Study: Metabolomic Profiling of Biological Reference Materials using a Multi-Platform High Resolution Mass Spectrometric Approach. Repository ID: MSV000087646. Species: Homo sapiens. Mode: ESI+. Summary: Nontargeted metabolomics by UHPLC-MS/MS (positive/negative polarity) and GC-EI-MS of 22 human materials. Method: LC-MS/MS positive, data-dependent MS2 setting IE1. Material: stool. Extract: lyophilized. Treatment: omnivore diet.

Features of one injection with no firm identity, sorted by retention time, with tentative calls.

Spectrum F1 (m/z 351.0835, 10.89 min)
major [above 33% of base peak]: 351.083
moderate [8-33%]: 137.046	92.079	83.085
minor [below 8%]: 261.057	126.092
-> Best ion formula, uncertain: C18H16NaO6+. This ion alone may not settle the call.

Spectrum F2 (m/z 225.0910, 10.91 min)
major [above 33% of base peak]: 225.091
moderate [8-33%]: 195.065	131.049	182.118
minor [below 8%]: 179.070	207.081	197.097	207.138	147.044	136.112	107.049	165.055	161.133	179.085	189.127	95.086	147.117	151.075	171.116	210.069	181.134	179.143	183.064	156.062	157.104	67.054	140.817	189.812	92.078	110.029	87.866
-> Best ion formula, uncertain: C15H13O2+. The call may need more than this one scan.

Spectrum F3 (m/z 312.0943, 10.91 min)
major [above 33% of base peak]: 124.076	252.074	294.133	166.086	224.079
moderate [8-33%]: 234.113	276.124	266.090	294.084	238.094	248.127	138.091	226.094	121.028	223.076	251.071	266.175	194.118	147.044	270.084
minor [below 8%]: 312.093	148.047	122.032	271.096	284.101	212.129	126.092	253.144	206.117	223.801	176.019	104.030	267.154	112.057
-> Composition C18H15O5+; not identified further. What was isolated is the M+1 isotope of that ion.

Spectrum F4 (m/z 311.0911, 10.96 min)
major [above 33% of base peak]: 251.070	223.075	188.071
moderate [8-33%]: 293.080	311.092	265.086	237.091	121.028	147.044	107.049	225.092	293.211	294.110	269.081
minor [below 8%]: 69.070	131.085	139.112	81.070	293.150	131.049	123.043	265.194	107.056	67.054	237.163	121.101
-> C18H15O5+; most likely C18H14O5 as [M+H]+. No structure assigned.
Annotated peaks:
  67.054: C5H7+
  81.070: C6H9+
  107.049: C7H7O+
  121.028: C7H5O2+
  123.043: C7H7O2+
  131.049: C9H7O+
  131.085: C10H11+
  147.044: C9H7O2+
  223.075: C15H11O2+ loss of C3H4O3
  225.092: C15H13O2+ loss of C3H2O3
  237.091: C16H13O2+ loss of C2H2O3
  251.070: C16H11O3+ loss of C2H4O2
  265.086: C17H13O3+ loss of CH2O2
  269.081: C16H13O4+ loss of C2H2O
  293.080: C18H13O4+ loss of H2O
  311.092: C18H15O5+ precursor

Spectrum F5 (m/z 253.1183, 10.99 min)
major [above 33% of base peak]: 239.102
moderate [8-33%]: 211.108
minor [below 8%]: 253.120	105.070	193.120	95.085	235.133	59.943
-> C12H17N2O4+; most likely C12H16N2O4 as [M+H]+. No structure assigned.
Annotated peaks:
  105.070: C8H9+
  211.108: C10H15N2O3+ loss of C2H2O
  239.102: C11H15N2O4+ loss of CH2
  253.120: C12H17N2O4+ precursor

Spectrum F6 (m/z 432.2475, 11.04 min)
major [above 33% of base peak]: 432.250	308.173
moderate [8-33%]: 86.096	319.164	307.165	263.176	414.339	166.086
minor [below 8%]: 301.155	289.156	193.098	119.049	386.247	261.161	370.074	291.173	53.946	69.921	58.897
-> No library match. No formula scored well. Low-mass fragments fit 166.086 C9H12NO2+, 86.096 C5H12N+.

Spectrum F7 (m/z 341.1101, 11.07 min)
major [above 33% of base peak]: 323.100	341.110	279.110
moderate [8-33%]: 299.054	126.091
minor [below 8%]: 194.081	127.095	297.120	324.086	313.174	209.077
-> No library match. Ranked ion formulas (unconfirmed): C16H18N2NaO5+ (score 0.76, explains 63%); C13H22KN2O6+ (score 0.13, explains 64%); C12H22ClN2O7+ (score 0.10, explains 60%). The first would be C16H18N2O5 as [M+Na]+. If C16H18N2NaO5+: fragments: 323.100 C16H16N2NaO4+, 297.120 C15H18N2NaO3+, 279.110 C15H16N2NaO2+, 194.081 C10H12NO3+, 126.091 C7H12NO+. Mass differences fit H2O to 323.100.

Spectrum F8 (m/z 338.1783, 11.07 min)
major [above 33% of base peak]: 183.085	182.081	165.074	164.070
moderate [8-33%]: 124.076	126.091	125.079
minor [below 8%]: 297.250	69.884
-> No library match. No formula scored well. Low-mass fragments fit 126.091 C7H12NO+, 124.076 C7H10NO+.

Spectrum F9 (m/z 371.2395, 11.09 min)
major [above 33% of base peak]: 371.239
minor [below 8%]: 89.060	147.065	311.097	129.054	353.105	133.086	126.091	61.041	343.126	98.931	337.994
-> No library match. No formula scored well. Low-mass fragments fit 133.086 C6H13O3+, 89.060 C4H9O2+.

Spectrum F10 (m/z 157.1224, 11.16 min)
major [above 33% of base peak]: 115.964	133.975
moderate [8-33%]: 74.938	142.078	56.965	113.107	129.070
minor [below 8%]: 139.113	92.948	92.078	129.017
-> Best ion formula, uncertain: C9H17O2+. This ion alone may not settle the call. Some main peaks are unassigned, so the spectrum may be mixed.

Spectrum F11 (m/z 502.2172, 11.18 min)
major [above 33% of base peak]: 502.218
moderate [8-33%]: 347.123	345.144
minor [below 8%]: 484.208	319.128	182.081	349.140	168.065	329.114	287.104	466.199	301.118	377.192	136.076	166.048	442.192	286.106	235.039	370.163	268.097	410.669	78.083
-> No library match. Ranked ion formulas (unconfirmed): C25H32N3O8+ (score 0.39, explains 87%).

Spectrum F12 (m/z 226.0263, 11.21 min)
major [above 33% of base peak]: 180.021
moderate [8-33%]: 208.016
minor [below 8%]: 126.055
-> C10H9ClNO3+; most likely C10H8ClNO3 as [M+H]+. No structure assigned.
Annotated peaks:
  180.021: C9H7ClNO+ loss of CH2O2
  208.016: C10H7ClNO2+ loss of H2O

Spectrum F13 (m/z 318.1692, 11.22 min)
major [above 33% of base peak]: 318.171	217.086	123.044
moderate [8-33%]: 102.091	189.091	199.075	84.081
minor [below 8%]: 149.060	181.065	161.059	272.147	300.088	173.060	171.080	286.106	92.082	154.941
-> Best ion formula, uncertain: C18H24NO4+.
Annotated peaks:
  84.081: C5H10N+
  102.091: C5H12NO+
  123.044: C7H7O2+
  149.060: C9H9O2+
  161.059: C10H9O2+
  171.080: C12H11O+
  173.060: C11H9O2+
  189.091: C12H13O2+
  199.075: C13H11O2+
  217.086: C13H13O3+
  318.171: C18H24NO4+ precursor

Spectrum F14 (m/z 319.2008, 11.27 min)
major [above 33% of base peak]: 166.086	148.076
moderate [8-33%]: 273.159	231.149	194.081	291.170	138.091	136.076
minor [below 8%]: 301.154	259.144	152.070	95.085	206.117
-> C18H27N2O3+; most likely C18H26N2O3 as [M+H]+. No structure assigned. Class: Carboxylic acids and derivatives. This scan alone may not settle the call.
Annotated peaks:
  136.076: C8H10NO+
  138.091: C8H12NO+
  148.076: C9H10NO+
  166.086: C9H12NO2+
  194.081: C10H12NO3+
  231.149: C14H19N2O+ loss of C4H8O2
  259.144: C15H19N2O2+ loss of C3H8O
  273.159: C16H21N2O2+ loss of C2H6O
  291.170: C16H23N2O3+ loss of C2H4

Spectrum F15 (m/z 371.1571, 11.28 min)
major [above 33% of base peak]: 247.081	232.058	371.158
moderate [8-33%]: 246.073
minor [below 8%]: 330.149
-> Best ion formula, uncertain: C18H24N2NaO5+. This ion alone may not settle the call.
Annotated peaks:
  232.058: C10H11NNaO4+
  246.073: C11H13NNaO4+
  247.081: C11H14NNaO4+•
  371.158: C18H24N2NaO5+ precursor
